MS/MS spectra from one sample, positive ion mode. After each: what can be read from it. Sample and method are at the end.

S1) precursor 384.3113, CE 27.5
s, 40-100%: [71.086 [C5H11+]	328.145	85.102 [C6H13+]	177.091 [C11H13O2+]	96.964]
m, 10-40%: [149.097 [C10H13O+]	57.071 [C4H9+]	268.124	327.142	282.139	267.122	343.133	164.921	180.895	59.050 [C3H7O+]	133.065 [C9H9O+]]
w, 0-10%: [259.206	80.949	103.076 [C5H11O2+]	117.091 [C6H13O2+]	135.117	226.076	95.086 [C7H11+]	83.086 [C6H11+]	87.045 [C4H7O2+]	275.238 [C19H31O+]	272.083	135.081 [C9H11O+]]
ID: Best ion formula, uncertain: C22H42NO4+. The call may need more than this one scan. The spectrum may be mixed. It comes off at 3.9 min.

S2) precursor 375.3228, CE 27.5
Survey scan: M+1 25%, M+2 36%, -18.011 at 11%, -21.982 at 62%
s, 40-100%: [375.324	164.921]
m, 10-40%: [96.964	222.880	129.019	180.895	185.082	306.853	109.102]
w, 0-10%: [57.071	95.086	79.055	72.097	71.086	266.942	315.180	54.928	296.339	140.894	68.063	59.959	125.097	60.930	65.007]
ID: Best ion formula, uncertain: C20H43N2O4+. Another ion of the same compound would help confirm this. It comes off at 3.9 min.

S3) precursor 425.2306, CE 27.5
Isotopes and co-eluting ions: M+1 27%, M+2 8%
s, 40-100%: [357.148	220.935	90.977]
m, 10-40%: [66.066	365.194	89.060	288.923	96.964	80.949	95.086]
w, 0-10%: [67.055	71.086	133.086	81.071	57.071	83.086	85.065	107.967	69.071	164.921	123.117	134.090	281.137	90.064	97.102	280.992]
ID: Ion formula C21H38KO6+; adduct and structure open. Another ion of the same compound would help confirm this. Some main peaks are unassigned, so the spectrum may be mixed. It comes off at 3.8 min.

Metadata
Organism: Homo sapiens
MS platform: Thermo Q Exactive Orbitrap
Study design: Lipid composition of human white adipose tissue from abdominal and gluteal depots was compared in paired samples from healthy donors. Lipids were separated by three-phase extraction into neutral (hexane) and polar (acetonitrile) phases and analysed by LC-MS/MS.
Run details: clinical group: healthy; material: adipose tissue; extract: hexane phase (neutral lipids); sample source: Abdominal WAT; chromatography: Reversed phase; Thermo Accucore C18 (150 x 2.1mm,2.6um)
Project: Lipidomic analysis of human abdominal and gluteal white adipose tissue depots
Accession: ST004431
